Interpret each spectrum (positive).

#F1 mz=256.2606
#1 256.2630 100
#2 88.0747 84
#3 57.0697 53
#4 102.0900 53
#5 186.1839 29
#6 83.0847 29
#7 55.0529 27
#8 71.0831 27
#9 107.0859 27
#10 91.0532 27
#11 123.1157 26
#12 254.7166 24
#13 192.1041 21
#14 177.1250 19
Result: C16H34NO+; most likely C16H33NO as [M+H]+. No structure assigned. (p = 0.83). Retention time: 2371 s.
Assigned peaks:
- 55.0529: C4H7+
- 57.0697: C4H9+ (C12H25NO lost)
- 83.0847: C6H11+ (C10H23NO lost)
- 88.0747: C4H10NO+ (C12H24 lost)
- 102.0900: C5H12NO+ (C11H22 lost)
- 123.1157: C9H15+ (C7H19NO lost)
- 186.1839: C11H24NO+ (C5H10 lost)
- 256.2630: precursor

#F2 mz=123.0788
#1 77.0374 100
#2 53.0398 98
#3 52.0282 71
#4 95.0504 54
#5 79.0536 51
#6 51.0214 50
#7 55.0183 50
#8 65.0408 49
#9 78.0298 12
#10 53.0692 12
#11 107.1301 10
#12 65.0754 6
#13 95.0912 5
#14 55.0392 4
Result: C8H11O+; most likely C8H10O as [M+H]+. No structure assigned. Retention time: 2359 s.

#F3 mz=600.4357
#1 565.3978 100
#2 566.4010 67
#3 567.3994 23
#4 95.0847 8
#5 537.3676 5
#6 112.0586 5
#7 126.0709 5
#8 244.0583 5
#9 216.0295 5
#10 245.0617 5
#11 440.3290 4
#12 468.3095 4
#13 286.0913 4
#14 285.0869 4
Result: Precursor loses H2O + NH3 to 565.3978. Low-mass fragments fit 95.0847 C7H11+. No formula scored well. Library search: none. Retention time: 2358 s.

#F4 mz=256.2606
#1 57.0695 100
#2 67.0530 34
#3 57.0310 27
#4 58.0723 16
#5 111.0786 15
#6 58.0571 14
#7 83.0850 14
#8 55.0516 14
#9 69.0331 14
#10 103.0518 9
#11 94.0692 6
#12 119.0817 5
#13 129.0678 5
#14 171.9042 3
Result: Tentative composition C16H34NO+. (p = 0.89). Retention time: 2367 s.
Assigned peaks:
- 57.0695: C4H9+ (C12H25NO lost)
- 67.0530: C5H7+ (C11H27NO lost)
- 69.0331: C4H5O+ (C12H29N lost)
- 83.0850: C6H11+ (C10H23NO lost)
- 111.0786: C7H11O+ (C9H23N lost)

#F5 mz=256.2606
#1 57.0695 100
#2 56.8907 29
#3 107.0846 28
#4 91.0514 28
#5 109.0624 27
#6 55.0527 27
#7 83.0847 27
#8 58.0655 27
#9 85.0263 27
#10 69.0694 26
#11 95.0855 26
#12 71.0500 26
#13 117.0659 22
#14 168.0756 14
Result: C16H34NO+; most likely C16H33NO as [M+H]+. No structure assigned. (p = 0.80). Retention time: 2364 s.
Assigned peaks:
- 55.0527: C4H7+
- 57.0695: C4H9+ (C12H25NO lost)
- 58.0655: C3H8N+ (C13H26O lost)
- 69.0694: C5H9+ (C11H25NO lost)
- 83.0847: C6H11+ (C10H23NO lost)
- 95.0855: C7H11+ (C9H23NO lost)
- 107.0846: C8H11+ (C8H23NO lost)

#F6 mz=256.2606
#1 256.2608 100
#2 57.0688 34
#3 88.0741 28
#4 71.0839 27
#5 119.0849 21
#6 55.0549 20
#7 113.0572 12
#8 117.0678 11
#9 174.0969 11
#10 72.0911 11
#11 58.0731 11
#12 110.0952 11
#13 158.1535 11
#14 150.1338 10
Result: Composition C16H34NO+; not identified further. A better scan would help confirm this. Retention time: 2366 s.

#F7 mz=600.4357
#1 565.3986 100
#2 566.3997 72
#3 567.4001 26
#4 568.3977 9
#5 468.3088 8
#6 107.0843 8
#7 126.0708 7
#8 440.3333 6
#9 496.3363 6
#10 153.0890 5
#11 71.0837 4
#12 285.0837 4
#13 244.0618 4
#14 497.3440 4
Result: Precursor loses H2O + NH3 to 565.3986. Low-mass fragments fit 107.0843 C8H11+. No formula scored well. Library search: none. Retention time: 2349 s.

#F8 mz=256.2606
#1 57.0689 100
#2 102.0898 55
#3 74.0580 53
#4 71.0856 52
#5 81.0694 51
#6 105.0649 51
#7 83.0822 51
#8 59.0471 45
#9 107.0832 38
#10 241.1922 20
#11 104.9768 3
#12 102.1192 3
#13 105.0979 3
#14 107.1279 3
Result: Tentatively Palmitamide, CCCCCCCCCCCCCCCC(N)=O or a related isomer (C16H33NO, [M+H]+). A better scan would help confirm this. (p = 0.55). Retention time: 2371 s.
Chance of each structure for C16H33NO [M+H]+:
- Palmitamide, CCCCCCCCCCCCCCCC(N)=O (24%)
- something else (76%)
Assigned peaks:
- 57.0689: C4H9+ (C12H25NO lost)
- 71.0856: C5H11+ (C11H23NO lost)
- 81.0694: C6H9+ (C10H25NO lost)
- 102.0898: C5H12NO+ (C11H22 lost)

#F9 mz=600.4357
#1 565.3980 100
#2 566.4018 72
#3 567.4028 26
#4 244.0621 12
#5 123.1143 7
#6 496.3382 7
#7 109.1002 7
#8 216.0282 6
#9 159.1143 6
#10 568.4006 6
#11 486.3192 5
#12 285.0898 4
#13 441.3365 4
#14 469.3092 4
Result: Precursor loses H2O + NH3 to 565.3980. Low-mass fragments fit 109.1002 C8H13+. No formula scored well. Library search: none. Retention time: 2354 s.

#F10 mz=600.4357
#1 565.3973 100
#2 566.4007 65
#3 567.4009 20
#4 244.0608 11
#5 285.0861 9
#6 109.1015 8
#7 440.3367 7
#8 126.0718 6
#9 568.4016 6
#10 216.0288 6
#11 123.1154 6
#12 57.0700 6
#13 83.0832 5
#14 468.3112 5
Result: Precursor loses H2O + NH3 to 565.3973. Low-mass fragments fit 123.1154 C9H15+, 57.0700 C4H9+. No formula scored well. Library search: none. Retention time: 2366 s.

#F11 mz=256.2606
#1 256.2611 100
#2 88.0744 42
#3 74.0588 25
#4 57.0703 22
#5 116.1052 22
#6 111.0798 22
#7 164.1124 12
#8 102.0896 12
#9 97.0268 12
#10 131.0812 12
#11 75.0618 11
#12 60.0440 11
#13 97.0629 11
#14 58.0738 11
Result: C16H34NO+; most likely C16H33NO as [M+H]+. No structure assigned. (p = 0.89). Retention time: 2363 s.
Chance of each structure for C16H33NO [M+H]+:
- Palmitamide, CCCCCCCCCCCCCCCC(N)=O (24%)
- N-tetradecylacetamide, CCCCCCCCCCCCCCNC(C)=O (4%)
- something else (72%)
Assigned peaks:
- 57.0703: C4H9+ (C12H25NO lost)
- 60.0440: C2H6NO+ (C14H28 lost)
- 74.0588: C3H8NO+ (C13H26 lost)
- 88.0744: C4H10NO+ (C12H24 lost)
- 97.0629: C6H9O+ (C10H25N lost)
- 102.0896: C5H12NO+ (C11H22 lost)
- 111.0798: C7H11O+ (C9H23N lost)
- 116.1052: C6H14NO+ (C10H20 lost)
- 256.2611: precursor

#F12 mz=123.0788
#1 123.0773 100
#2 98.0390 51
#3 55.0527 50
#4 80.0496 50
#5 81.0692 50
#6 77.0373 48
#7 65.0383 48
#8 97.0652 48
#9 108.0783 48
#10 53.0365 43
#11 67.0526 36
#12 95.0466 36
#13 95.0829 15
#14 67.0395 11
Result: Precursor loses CO to 95.0829, C2H4 to 95.0466, C2H2O to 81.0692, C2H6O to 77.0373. Low-mass fragments fit 81.0692 C6H9+, 80.0496 C5H6N+, 77.0373 C6H5+, 65.0383 C5H5+, 55.0527 C4H7+. No formula scored well. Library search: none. Retention time: 2355 s.

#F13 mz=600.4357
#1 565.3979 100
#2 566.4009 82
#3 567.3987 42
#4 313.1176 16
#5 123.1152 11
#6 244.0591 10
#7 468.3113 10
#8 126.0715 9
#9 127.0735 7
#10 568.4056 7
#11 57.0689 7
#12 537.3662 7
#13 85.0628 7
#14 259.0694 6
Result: Precursor loses H2O + NH3 to 565.3979. Low-mass fragments fit 123.1152 C9H15+, 57.0689 C4H9+. No formula scored well. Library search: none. Retention time: 2370 s.

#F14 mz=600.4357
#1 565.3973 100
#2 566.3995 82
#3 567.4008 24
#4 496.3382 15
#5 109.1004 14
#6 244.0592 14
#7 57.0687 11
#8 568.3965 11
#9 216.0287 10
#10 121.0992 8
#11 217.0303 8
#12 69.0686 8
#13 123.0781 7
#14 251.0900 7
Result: Precursor loses H2O + NH3 to 565.3973. Low-mass fragments fit 109.1004 C8H13+, 69.0686 C5H9+, 57.0687 C4H9+. No formula scored well. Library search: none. Retention time: 2374 s.

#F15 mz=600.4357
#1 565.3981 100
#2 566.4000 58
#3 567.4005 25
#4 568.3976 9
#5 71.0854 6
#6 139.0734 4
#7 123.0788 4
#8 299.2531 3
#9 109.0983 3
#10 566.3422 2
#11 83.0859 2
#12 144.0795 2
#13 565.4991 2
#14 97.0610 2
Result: Precursor loses H2O + NH3 to 565.3981. Low-mass fragments fit 71.0854 C5H11+. No formula scored well. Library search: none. Retention time: 2374 s.

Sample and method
MS platform: 6520 Quadrupole Time-of-Flight LC/MS
Run details: run type: blank
Data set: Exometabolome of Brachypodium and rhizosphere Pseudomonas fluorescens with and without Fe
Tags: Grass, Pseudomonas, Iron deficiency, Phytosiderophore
